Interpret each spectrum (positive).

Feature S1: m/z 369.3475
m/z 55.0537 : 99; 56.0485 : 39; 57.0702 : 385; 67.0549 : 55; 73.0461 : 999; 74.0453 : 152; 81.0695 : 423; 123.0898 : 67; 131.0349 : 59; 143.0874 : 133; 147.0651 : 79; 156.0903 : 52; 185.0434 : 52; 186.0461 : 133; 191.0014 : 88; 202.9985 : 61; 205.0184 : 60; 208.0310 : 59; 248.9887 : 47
By mass alone: 81.0695 C6H9+, 67.0549 C5H7+, 57.0702 C4H9+, 55.0537 C4H7+. No confident formula. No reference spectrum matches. Observed at 10.3 min.

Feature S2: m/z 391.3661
m/z 55.0180 : 184 "C3H3O+"; 55.0542 : 999 "C4H7+"; 56.0588 : 95; 57.0692 : 197 "C4H9+"; 65.0386 : 114 "C5H5+"; 66.0480 : 45; 67.0539 : 309 "C5H7+"; 69.0696 : 394 "C5H9+"; 77.0388 : 90 "C6H5+"; 79.0538 : 334 "C6H7+"; 81.0695 : 186 "C6H9+"; 83.0855 : 88 "C6H11+"; 91.0536 : 69 "C7H7+"; 93.0331 : 109; 93.0690 : 113 "C7H9+"; 96.0785 : 63 "C4H11NNa+"; 99.0232 : 79; 103.0540 : 59; 105.0684 : 74; 107.0465 : 119 "C5H8NaO+"; 119.0846 : 47 "C9H11+"; 121.0303 : 280; 130.0780 : 106; 131.0866 : 92; 142.0738 : 62; 149.0220 : 158; 156.0864 : 94; 178.8235 : 110; 183.1122 : 51; 281.1900 : 74
Best ion formula, uncertain: C23H48N2NaO+. Another ion of the same compound would help confirm this. Observed at 8.9 min.

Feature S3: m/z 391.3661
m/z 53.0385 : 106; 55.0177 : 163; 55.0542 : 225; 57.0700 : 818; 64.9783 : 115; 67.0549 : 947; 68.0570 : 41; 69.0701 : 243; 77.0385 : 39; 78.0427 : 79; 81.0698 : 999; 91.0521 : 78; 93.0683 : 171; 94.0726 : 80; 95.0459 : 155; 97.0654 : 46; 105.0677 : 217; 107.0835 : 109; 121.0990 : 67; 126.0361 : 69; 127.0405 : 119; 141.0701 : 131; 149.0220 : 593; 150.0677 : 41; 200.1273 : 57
By mass alone: 141.0701 C11H9+, 81.0698 C6H9+, 69.0701 C5H9+, 67.0549 C5H7+, 57.0700 C4H9+, 55.0542 C4H7+, 55.0177 C3H3O+, 53.0385 C4H5+. No confident formula. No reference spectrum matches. Observed at 8.9 min.

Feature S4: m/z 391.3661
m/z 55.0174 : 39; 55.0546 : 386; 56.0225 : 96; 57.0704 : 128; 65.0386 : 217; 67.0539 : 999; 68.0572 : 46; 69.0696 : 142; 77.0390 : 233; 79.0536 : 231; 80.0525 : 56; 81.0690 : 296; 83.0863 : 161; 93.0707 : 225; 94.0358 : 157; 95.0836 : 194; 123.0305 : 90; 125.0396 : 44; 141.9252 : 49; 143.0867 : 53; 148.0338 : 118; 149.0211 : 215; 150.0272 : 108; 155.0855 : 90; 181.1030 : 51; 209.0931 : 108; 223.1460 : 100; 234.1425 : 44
By mass alone: 155.0855 C12H11+, 81.0690 C6H9+, 79.0536 C6H7+, 77.0390 C6H5+, 69.0696 C5H9+, 67.0539 C5H7+, 65.0386 C5H5+, 57.0704 C4H9+, 55.0546 C4H7+. No confident formula. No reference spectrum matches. Observed at 8.9 min.

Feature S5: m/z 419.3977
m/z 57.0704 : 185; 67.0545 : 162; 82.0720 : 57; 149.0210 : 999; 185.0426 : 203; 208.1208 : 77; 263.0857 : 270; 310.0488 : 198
By mass alone: 67.0545 C5H7+, 57.0704 C4H9+. No confident formula. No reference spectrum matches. Observed at 9.7 min.

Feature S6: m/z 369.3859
m/z 55.0548 : 89 "C4H7+"; 56.0566 : 65; 57.0701 : 999 "C4H9+"; 71.0858 : 293 "C5H11+"; 81.0692 : 129 "C6H9+"; 85.0635 : 65 "C5H9O+"; 85.1005 : 208 "C6H13+"; 95.0833 : 45; 100.9050 : 31; 125.0943 : 35; 149.0950 : 59; 184.8191 : 32; 294.0487 : 37; 340.2961 : 55; 355.1827 : 32
C23H49N2O+; most likely C23H48N2O as [M+H]+. No structure assigned. Observed at 9.3 min.
Candidates for C23H48N2O [M+H]+, with the chance of each: 16% 1-octyl-3-tetradecylurea, CCCCCCCCCCCCCCNC(=O)NCCCCCCCC; 84% something else

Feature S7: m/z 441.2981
m/z 55.0541 : 529 "C4H7+"; 57.0707 : 348; 59.0509 : 288; 65.0044 : 251; 67.0174 : 419 "C4H3O+"; 67.0532 : 444 "C5H7+"; 69.0687 : 125; 73.0273 : 349 "C3H5O2+"; 83.0476 : 239; 84.0798 : 44; 88.0677 : 138; 91.0536 : 81 "C7H7+"; 93.0701 : 999 "C7H9+"; 106.0741 : 62; 107.0860 : 55 "C8H11+"; 121.0665 : 105; 121.0996 : 531; 135.1156 : 106 "C10H15+"; 202.1655 : 49; 231.0968 : 420
Tentatively Diisononyl phthalate, CC(C)CCCCCCOC(=O)c1ccccc1C(=O)OCCCCCCC(C)C or a related isomer (C26H42O4, [M+Na]+). Likely class: Benzene and substituted derivatives. A better scan would help confirm this. Observed at 9.5 min.
Candidates for C26H42O4 [M+Na]+, with the chance of each: 38% Diisononyl phthalate, CC(C)CCCCCCOC(=O)c1ccccc1C(=O)OCCCCCCC(C)C; 16% Bis(3,5,5-trimethylhexyl) phthalate, CC(CCOC(=O)c1ccccc1C(=O)OCCC(C)CC(C)(C)C)CC(C)(C)C; 7% Di(2,6-dimethyl-4-heptyl) phthalate, CC(C)CC(CC(C)C)OC(=O)c1ccccc1C(=O)OC(CC(C)C)CC(C)C; 6% bis(2,4-dimethylheptyl) benzene-1,2-dicarboxylate, CCCC(C)CC(C)COC(=O)c1ccccc1C(=O)OCC(C)CC(C)CCC; 4% Dinonyl phthalate, CCCCCCCCCOC(=O)c1ccccc1C(=O)OCCCCCCCCC; 29% something else

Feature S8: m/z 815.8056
m/z 64.9778 : 32; 69.0700 : 94 "C5H9+"; 77.0388 : 44 "C6H5+"; 89.0599 : 47; 93.0688 : 104 "C7H9+"; 107.0843 : 35; 119.0853 : 42 "C9H11+"; 145.0973 : 44 "C6H13N2O2+"; 146.0928 : 47; 157.0990 : 169; 159.1166 : 74 "C12H15+"; 166.0858 : 48 "C9H12NO2+"; 171.1173 : 63 "C13H15+"; 187.2232 : 33; 229.1931 : 45; 255.2094 : 125 "C19H27+"; 273.2186 : 47; 275.1250 : 52; 285.1371 : 31; 311.1115 : 45; 347.2190 : 34; 374.1992 : 64; 399.2907 : 56; 419.3972 : 999; 420.3991 : 281; 421.4033 : 86; 469.2986 : 30; 477.2931 : 73; 490.3884 : 44; 645.4709 : 35
Best ion formula, uncertain: C50H104N4NaO2+. Another ion of the same compound would help confirm this. Observed at 9.7 min.

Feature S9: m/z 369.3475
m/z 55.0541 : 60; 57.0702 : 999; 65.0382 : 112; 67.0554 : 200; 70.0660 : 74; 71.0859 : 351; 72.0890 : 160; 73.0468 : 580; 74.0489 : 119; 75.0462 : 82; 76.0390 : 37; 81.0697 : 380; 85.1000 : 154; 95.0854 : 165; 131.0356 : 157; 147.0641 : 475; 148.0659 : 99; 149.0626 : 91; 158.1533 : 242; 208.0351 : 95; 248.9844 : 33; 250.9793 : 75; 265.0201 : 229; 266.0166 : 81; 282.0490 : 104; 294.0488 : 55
By mass alone: 95.0854 C7H11+, 85.1000 C6H13+, 81.0697 C6H9+, 71.0859 C5H11+, 65.0382 C5H5+, 57.0702 C4H9+, 55.0541 C4H7+. No confident formula. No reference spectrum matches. Observed at 10.3 min.

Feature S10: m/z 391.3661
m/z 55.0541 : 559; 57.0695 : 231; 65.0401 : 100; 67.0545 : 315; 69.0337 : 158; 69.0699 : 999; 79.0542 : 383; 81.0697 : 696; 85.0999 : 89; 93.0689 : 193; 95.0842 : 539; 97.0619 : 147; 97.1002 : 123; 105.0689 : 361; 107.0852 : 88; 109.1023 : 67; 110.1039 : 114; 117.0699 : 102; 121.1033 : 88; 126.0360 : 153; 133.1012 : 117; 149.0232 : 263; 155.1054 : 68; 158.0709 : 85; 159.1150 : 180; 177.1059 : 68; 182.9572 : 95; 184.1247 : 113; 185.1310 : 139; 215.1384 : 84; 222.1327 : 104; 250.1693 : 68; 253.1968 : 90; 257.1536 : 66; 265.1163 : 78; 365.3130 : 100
By mass alone: 133.1012 C10H13+, 117.0699 C9H9+, 107.0852 C8H11+, 105.0689 C8H9+, 97.1002 C7H13+, 93.0689 C7H9+, 85.0999 C6H13+, 81.0697 C6H9+, 79.0542 C6H7+, 69.0699 C5H9+, 69.0337 C4H5O+, 67.0545 C5H7+, 57.0695 C4H9+, 55.0541 C4H7+. No confident formula. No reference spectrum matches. Observed at 8.9 min.

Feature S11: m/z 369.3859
m/z 55.0543 : 141 "C4H7+"; 57.0702 : 999 "C4H9+"; 67.0527 : 112; 69.0680 : 236; 71.0845 : 202 "C5H11+"; 77.0392 : 180 "C6H5+"; 79.0527 : 140; 93.0675 : 48; 107.0874 : 74; 118.0666 : 57; 119.0845 : 72 "C9H11+"; 165.0670 : 60; 211.1128 : 153
C23H49N2O+; most likely C23H48N2O as [M+H]+. No structure assigned. Likely class: Organic carbonic acids and derivatives. A better scan would help confirm this. Observed at 9.3 min.
Candidates for C23H48N2O [M+H]+, with the chance of each: 21% 1-decyl-3-dodecylurea, CCCCCCCCCCCCNC(=O)NCCCCCCCCCC; 8% 1-octyl-3-tetradecylurea, CCCCCCCCCCCCCCNC(=O)NCCCCCCCC; 71% something else

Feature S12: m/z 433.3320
m/z 57.0702 : 999 "C4H9+"; 58.0727 : 159; 65.0386 : 170 "C5H5+"; 71.0848 : 247 "C5H11+"; 85.1017 : 82 "C6H13+"; 93.0340 : 166 "C6H5O+"; 94.0357 : 75; 121.0290 : 108 "C7H5O2+"; 149.0228 : 313 "C8H5O3+"; 150.0264 : 47; 156.0920 : 46
C27H45O4+; most likely C27H44O4 as [M+H]+. No structure assigned. Likely class: Benzene and substituted derivatives. Observed at 9.7 min.
Candidates for C27H44O4 [M+H]+, with the chance of each: 17% CC(C)CCCCCCCCOC(=O)c1ccccc1C(=O)OCCCCCC(C)C; 14% CC(C)CCCCCCCOC(=O)c1ccccc1C(=O)OCCCCCCC(C)C; 10% 2-O-decyl 1-O-nonyl benzene-1,2-dicarboxylate, CCCCCCCCCCOC(=O)c1ccccc1C(=O)OCCCCCCCCC; 5% 2-O-(8-methylnonyl) 1-O-nonyl benzene-1,2-dicarboxylate, CCCCCCCCCOC(=O)c1ccccc1C(=O)OCCCCCCCC(C)C; 54% something else

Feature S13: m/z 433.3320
m/z 57.0702 : 999 "C4H9+"; 58.0734 : 215; 71.0852 : 534 "C5H11+"; 85.1007 : 327 "C6H13+"; 86.1056 : 70; 149.0227 : 979 "C8H5O3+"; 150.0275 : 121
C27H45O4+; most likely C27H44O4 as [M+H]+. No structure assigned. Likely class: Benzene and substituted derivatives. Observed at 9.7 min.
Candidates for C27H44O4 [M+H]+, with the chance of each: 14% CC(C)CCCCCCCOC(=O)c1ccccc1C(=O)OCCCCCCC(C)C; 9% 2-O-decyl 1-O-nonyl benzene-1,2-dicarboxylate, CCCCCCCCCCOC(=O)c1ccccc1C(=O)OCCCCCCCCC; 77% something else

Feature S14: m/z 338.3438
m/z 54.0337 : 36; 55.0181 : 143 "C3H3O+"; 55.0546 : 999 "C4H7+"; 56.0487 : 135 "C3H6N+"; 56.0581 : 149; 57.0699 : 356 "C4H9+"; 59.0508 : 58; 60.0454 : 85; 67.0520 : 120; 69.0686 : 181; 69.9999 : 69; 72.0799 : 37; 73.0534 : 35; 77.0385 : 189 "C6H5+"; 79.0526 : 129; 82.0731 : 109; 83.0479 : 86 "C5H7O+"; 83.0837 : 45; 84.0864 : 53; 86.0639 : 54; 91.0526 : 158; 94.0726 : 59; 108.0781 : 112; 127.0546 : 40; 155.0878 : 31; 202.0559 : 31
Composition C22H44NO+; not identified further. A better scan would help confirm this. Observed at 9.0 min.

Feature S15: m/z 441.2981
m/z 55.0539 : 335 "C4H7+"; 56.0567 : 399; 57.0703 : 999 "C4H9+"; 59.0489 : 152 "C3H7O+"; 69.0699 : 918 "C5H9+"; 70.0727 : 143; 73.0296 : 331; 83.0850 : 592 "C6H11+"; 85.1011 : 175 "C6H13+"; 95.0861 : 389 "C7H11+"; 97.0634 : 172; 109.0658 : 248; 121.0993 : 291; 135.1160 : 234 "C10H15+"; 147.1138 : 467; 161.1304 : 115; 165.0893 : 137; 175.0130 : 236; 184.2049 : 816; 212.2383 : 691; 441.2966 : 250 "precursor"
Best ion formula, uncertain: C26H42NaO4+. A better scan would help confirm this. Observed at 9.4 min.
Candidates for C26H42O4 [M+Na]+, with the chance of each: 23% Diisononyl phthalate, CC(C)CCCCCCOC(=O)c1ccccc1C(=O)OCCCCCCC(C)C; 5% bis(2-ethylheptyl) benzene-1,2-dicarboxylate, CCCCCC(CC)COC(=O)c1ccccc1C(=O)OCC(CC)CCCCC; 4% bis(2,5-dimethylheptyl) benzene-1,2-dicarboxylate, CCC(C)CCC(C)COC(=O)c1ccccc1C(=O)OCC(C)CCC(C)CC; 4% Bis(3,5,5-trimethylhexyl) phthalate, CC(CCOC(=O)c1ccccc1C(=O)OCCC(C)CC(C)(C)C)CC(C)(C)C; 3% CCCCC(CC)CCOC(=O)c1ccccc1C(=O)OCC(C)CCC(C)CC; 61% something else

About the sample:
Organism: Tunicata
Mass spectrometer: 6545 Q-TOF LC/MS
Preparation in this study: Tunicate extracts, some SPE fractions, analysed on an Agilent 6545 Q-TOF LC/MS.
Material: tunicate
Method: Agilent 6545 Q-TOF LC/MS
Project: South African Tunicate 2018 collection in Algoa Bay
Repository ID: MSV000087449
